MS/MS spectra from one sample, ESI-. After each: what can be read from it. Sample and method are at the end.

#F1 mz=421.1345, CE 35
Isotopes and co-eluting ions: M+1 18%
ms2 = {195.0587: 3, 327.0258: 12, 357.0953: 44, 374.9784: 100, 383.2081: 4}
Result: Ion formula C17H25O12-; adduct and structure open. A better scan would help confirm this. Much of the strong signal is not assigned to this ion. RT 26.9 min.

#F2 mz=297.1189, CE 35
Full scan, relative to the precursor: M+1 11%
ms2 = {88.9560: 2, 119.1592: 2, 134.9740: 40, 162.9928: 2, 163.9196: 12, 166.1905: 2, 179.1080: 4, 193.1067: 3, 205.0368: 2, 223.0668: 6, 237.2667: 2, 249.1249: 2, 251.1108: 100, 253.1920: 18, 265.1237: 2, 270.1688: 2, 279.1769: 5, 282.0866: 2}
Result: Ion formula probably C11H21O9-. RT 27.1 min.

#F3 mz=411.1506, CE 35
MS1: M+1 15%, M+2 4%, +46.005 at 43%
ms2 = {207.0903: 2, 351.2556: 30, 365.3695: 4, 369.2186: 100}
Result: Ion formula probably C16H27O12-. A better scan would help confirm this. Much of the strong signal is not assigned to this ion. RT 27.3 min.

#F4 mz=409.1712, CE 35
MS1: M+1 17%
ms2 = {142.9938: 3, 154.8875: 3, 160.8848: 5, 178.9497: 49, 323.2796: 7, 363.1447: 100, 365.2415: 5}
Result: Ion formula C17H29O11-; adduct and structure open. A better scan would help confirm this. Much of the strong signal is not assigned to this ion. RT 27.4 min.

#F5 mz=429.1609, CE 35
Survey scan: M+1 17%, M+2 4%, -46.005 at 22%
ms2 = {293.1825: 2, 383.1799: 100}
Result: Ion formula probably C16H29O13-. This ion alone may not settle the call. Much of the strong signal is not assigned to this ion. RT 27.5 min.

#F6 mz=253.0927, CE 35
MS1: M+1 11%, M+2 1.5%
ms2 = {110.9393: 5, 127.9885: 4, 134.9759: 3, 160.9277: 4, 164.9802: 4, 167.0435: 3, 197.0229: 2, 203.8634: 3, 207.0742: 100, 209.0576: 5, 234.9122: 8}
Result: Ion formula probably C9H17O8-. A better scan would help confirm this. Much of the strong signal is not assigned to this ion. RT 27.5 min.

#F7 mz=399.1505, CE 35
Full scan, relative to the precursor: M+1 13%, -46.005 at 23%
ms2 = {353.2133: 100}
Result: Ion formula probably C15H27O12-. A better scan would help confirm this. Much of the strong signal is not assigned to this ion. RT 27.5 min.

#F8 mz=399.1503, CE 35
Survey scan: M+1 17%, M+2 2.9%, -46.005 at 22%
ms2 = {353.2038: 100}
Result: Ion formula probably C15H27O12-. A better scan would help confirm this. Much of the strong signal is not assigned to this ion. RT 27.5 min.

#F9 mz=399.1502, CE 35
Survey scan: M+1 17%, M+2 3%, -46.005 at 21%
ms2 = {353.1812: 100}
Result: Ion formula probably C15H27O12-. A better scan would help confirm this. Much of the strong signal is not assigned to this ion. RT 27.6 min.

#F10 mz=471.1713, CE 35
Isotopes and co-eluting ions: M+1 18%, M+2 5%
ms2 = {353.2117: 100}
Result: Ion formula probably C18H31O14-. A better scan would help confirm this. Much of the strong signal is not assigned to this ion. RT 27.6 min.

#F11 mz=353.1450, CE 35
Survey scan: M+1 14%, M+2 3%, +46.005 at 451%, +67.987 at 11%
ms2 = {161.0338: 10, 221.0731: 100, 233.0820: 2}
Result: Ion formula probably C14H25O10-. A better scan would help confirm this. Much of the strong signal is not assigned to this ion. RT 27.6 min.

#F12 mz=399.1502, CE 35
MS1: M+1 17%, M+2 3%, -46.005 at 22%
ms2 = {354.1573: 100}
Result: Ion formula probably C15H27O12-. A better scan would help confirm this. Much of the strong signal is not assigned to this ion. RT 27.6 min.

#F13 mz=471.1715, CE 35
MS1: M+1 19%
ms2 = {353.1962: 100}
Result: Ion formula probably C18H31O14-. A better scan would help confirm this. Much of the strong signal is not assigned to this ion. RT 27.6 min.

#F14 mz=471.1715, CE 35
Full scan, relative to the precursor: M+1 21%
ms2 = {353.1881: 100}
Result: Ion formula probably C18H31O14-. A better scan would help confirm this. Much of the strong signal is not assigned to this ion. RT 27.7 min.

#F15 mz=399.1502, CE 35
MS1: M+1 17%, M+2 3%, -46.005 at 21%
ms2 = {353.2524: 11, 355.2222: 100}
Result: Ion formula probably C15H27O12-. A better scan would help confirm this. Much of the strong signal is not assigned to this ion. RT 27.7 min.

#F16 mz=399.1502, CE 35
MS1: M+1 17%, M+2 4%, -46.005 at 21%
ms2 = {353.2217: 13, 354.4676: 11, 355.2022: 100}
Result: Ion formula probably C15H27O12-. This ion alone may not settle the call. Much of the strong signal is not assigned to this ion. RT 27.8 min.

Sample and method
Listed for the study as a whole: Petroselinum crispum, blank sample
Mass spectrometer: LTQ-FT (Thermo Fisher Scientific)
Run details: cultivar: Paramount; organism: Petroselinum crispum; tissue: shoot
Dataset: LC-MS analysis of parsley
Accession: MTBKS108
